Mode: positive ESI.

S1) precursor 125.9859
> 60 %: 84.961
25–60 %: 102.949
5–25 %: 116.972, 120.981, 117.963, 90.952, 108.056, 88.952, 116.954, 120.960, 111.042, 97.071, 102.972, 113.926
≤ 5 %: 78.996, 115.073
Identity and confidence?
Likely inorganic or metal-containing ion. A better scan would help confirm this. Observed at 10.3 min.

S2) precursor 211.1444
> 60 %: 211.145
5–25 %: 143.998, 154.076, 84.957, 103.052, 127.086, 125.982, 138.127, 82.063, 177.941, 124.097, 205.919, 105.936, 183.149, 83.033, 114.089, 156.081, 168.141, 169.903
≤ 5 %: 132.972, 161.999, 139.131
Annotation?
Best ion formula, uncertain: C11H19N2O2+. Observed at 10.4 min.

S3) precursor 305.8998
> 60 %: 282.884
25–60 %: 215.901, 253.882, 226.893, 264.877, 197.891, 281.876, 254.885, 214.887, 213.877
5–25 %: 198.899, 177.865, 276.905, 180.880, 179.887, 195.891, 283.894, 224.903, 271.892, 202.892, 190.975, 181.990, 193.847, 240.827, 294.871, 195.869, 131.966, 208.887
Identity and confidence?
Likely inorganic or metal-containing ion. A better scan would help confirm this. Observed at 10.2 min.

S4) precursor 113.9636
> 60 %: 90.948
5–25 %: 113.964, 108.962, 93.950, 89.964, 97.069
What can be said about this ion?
Likely iron adduct ion: FeC2H4NO+. A better scan would help confirm this. Observed at 10.7 min.

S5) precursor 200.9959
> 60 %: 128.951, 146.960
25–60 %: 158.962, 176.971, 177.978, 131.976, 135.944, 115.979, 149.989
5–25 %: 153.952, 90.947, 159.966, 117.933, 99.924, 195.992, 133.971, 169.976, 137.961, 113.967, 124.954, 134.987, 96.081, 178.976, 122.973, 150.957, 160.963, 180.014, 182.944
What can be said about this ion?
Likely inorganic or metal-containing ion. Observed at 10.3 min.

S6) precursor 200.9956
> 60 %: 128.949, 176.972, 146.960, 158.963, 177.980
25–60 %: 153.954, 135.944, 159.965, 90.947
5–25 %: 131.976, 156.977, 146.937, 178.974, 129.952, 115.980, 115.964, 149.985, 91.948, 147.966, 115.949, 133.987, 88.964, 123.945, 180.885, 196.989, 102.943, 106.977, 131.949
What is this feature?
Likely inorganic or metal-containing ion. Observed at 10.3 min.

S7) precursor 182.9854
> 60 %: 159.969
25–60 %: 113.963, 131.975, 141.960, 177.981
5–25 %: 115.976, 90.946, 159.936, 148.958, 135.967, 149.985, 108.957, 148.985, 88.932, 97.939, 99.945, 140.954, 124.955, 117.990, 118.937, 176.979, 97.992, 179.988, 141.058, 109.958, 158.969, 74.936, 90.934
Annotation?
Likely inorganic or metal-containing ion. A better scan would help confirm this. Observed at 10.7 min.

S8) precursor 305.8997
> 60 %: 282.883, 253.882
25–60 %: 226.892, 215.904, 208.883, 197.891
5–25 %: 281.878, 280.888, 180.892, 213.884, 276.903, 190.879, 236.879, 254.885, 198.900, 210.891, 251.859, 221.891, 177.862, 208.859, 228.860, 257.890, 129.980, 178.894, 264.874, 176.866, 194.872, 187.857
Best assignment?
Likely inorganic or metal-containing ion. Observed at 10.2 min.

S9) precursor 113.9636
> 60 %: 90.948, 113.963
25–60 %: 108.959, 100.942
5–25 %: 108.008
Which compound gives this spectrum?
Likely iron adduct ion: FeC2H4NO+. Observed at 10.6 min.

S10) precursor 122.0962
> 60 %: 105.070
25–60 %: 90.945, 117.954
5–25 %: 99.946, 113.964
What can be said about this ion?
The ion is C8H12N+. Some main peaks are unassigned, so the spectrum may be mixed. Observed at 10.4 min.

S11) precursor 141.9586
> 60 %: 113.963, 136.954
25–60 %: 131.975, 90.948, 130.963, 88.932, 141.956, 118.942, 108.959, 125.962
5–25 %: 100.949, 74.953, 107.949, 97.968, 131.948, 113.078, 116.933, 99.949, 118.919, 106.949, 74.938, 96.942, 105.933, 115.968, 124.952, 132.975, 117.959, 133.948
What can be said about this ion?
Likely inorganic or metal-containing ion. A better scan would help confirm this. Observed at 10.2 min.

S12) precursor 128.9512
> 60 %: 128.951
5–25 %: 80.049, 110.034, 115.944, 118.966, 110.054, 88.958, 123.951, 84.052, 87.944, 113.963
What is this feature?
Best ion formula, uncertain: C2H3Cl2O2+. A better scan would help confirm this. Observed at 10.5 min.

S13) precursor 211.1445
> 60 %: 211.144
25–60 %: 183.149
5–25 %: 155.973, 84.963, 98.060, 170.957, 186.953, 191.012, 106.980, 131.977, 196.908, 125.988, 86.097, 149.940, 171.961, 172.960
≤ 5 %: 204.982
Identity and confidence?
Best ion formula, uncertain: C11H19N2O2+. Observed at 10.3 min.

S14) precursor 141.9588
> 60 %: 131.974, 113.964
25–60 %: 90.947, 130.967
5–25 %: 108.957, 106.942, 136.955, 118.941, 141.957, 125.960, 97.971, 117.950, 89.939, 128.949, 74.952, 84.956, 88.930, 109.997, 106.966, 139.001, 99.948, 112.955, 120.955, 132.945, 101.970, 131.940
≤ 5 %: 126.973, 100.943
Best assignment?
Likely inorganic or metal-containing ion. Observed at 10.2 min.

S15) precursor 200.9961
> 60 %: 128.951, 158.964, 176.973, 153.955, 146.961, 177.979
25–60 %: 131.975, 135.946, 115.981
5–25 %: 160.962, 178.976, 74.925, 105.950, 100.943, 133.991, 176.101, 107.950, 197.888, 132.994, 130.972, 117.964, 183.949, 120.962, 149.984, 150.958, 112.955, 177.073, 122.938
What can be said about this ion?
Likely inorganic or metal-containing ion. Observed at 10.3 min.

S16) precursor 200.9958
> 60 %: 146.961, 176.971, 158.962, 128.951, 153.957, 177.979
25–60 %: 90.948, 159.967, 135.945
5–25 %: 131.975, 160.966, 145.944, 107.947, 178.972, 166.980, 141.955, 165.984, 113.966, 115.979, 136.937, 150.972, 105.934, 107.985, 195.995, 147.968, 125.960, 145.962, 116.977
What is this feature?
Likely inorganic or metal-containing ion. Observed at 10.3 min.

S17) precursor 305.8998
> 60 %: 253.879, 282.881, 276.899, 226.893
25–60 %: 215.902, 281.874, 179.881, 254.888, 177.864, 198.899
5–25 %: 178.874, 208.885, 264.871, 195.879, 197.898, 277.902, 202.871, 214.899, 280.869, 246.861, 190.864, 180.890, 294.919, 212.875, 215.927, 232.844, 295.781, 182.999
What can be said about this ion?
Likely inorganic or metal-containing ion. A better scan would help confirm this. Observed at 10.2 min.

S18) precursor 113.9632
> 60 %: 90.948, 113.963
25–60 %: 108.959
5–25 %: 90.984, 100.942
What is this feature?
Likely iron adduct ion: FeC2H4NO+. A better scan would help confirm this. Observed at 10.6 min.

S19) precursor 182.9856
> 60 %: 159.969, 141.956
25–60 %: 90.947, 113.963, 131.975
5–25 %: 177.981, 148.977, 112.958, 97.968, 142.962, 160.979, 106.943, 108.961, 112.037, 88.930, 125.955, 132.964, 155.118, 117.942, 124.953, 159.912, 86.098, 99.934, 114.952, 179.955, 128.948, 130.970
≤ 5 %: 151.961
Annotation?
Likely inorganic or metal-containing ion. Observed at 10.7 min.

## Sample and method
Species named by the depositors: Escherichia coli
Instrument: maXis 4G
Medium: tryptic soy broth
Material: culture supernatant
Extract: solid-phase extraction, methanol eluate
Project: AMG Bloom Attack
MassIVE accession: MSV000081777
